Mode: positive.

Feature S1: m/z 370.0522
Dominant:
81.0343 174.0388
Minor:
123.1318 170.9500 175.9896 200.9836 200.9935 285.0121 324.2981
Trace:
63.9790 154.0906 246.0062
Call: [M+Na]+ of C10H14N5O7P; probably 2'-Deoxyguanosine 5'-monophosphate, Nc1nc(O)c2ncn(C3CC(O)C(COP(=O)(O)O)O3)c2n1 or a near isomer. RT = 150 s.
Fragment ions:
  285.0121 = C7H9N3NaO6P+•
  81.0343 = C5H5O+
Candidates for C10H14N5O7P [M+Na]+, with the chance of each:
  2'-Deoxyguanosine 5'-monophosphate, Nc1nc(O)c2ncn(C3CC(O)C(COP(=O)(O)O)O3)c2n1 (0.47)
  8-hydroxy-dAMP, Nc1ncnc2c1nc(O)n2C1CC(O)C(COP(=O)(O)O)O1 (0.09)
  Zidovudine monophosphate, Cc1cn(C2CC(N=[N+]=[N-])C(COP(=O)(O)O)O2)c(=O)nc1O (0.03)
  Nc1nc2ncn(C3CC(O)C(COP(=O)(O)O)O3)c2c(=O)[nH]1 (0.03)
  other (0.38)

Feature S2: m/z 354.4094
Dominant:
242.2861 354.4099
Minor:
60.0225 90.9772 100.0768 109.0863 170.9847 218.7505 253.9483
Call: Tentative composition C24H52N+. RT = 641 s

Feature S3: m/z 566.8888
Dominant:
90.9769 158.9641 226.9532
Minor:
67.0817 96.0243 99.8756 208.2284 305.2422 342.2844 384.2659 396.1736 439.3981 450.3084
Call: Reads as inorganic or metal-containing ion. RT = 572 s

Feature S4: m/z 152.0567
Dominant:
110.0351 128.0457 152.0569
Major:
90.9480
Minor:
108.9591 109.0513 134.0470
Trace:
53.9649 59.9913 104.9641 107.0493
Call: Ion formula C5H6N5O+; adduct and structure open. RT = 152 s

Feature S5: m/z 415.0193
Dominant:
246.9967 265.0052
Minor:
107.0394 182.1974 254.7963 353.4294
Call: Tentative formulas, best first: C13H11N4O10S+ 0.10. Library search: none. RT = 323 s

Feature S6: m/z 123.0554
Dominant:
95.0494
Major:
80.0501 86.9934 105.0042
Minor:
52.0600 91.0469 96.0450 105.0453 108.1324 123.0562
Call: Ion formula C6H7N2O+; adduct and structure open. RT = 181 s

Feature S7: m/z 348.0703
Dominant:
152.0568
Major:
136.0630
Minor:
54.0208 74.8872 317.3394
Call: C10H15N5O7P+; most likely C10H14N5O7P as [M+H]+. No structure assigned. RT = 325 s.
Fragment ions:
  152.0568 = C5H6N5O+
Candidates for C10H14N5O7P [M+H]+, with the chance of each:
  2'-Deoxyguanosine 5'-monophosphate, Nc1nc(O)c2ncn(C3CC(O)C(COP(=O)(O)O)O3)c2n1 (0.18)
  2'-Adenylic acid, Nc1ncnc2c1ncn2C1OC(CO)C(O)C1OP(=O)(O)O (0.03)
  other (0.79)

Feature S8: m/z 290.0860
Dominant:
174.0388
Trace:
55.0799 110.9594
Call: Tentative composition C10H13N5NaO4+. RT = 252 s.
Fragment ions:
  174.0388 = C5H5N5NaO+
Candidates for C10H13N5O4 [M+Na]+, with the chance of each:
  2'-Deoxyguanosine, N=c1nc(O)c2ncn(C3CC(O)C(CO)O3)c2[nH]1 (0.42)
  other (0.58)

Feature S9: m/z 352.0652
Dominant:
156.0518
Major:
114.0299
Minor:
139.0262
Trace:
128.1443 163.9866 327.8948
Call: Formula: undetermined. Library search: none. RT = 153 s

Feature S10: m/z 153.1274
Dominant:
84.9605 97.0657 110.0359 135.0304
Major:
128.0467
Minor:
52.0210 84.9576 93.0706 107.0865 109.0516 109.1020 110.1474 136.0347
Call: Tentative composition C10H17O+. RT = 247 s

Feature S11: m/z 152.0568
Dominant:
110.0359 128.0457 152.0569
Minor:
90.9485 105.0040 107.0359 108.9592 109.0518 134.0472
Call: Ion formula C5H6N5O+; adduct and structure open. This scan alone may not settle the call. RT = 248 s.
Fragment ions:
  152.0569 = precursor
  110.0359 = C4H4N3O+ (loss of CH2N2)
  109.0518 = C4H5N4+ (loss of HNCO)
  107.0359 = C4H3N4+ (loss of CH3NO)

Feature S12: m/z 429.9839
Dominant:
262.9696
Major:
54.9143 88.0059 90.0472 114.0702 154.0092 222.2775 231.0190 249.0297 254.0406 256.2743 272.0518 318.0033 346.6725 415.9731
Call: Tentative formulas, best first: C13H10N3O10P2+ 0.10. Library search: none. RT = 322 s

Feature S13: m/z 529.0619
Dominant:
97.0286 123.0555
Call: Tentative formulas, best first: C16H23N2O14P2+ 0.51. Top candidate: [M+H]+ of C16H22N2O14P2. Under C16H23N2O14P2+: peaks explained: 123.0555 C6H7N2O+, 97.0286 C5H5O2+. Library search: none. RT = 140 s

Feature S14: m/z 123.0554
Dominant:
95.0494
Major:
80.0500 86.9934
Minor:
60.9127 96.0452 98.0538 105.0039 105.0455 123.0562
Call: C6H7N2O+; most likely C6H6N2O as [M+H]+. No structure assigned. RT = 147 s

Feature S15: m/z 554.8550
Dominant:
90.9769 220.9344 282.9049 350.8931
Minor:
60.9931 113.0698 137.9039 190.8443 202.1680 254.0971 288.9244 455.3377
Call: Reads as inorganic or metal-containing ion. RT = 625 s

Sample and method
Mass spectrometer: Thermo Fusion
Run type: standard
Material: metabolite standards
Title: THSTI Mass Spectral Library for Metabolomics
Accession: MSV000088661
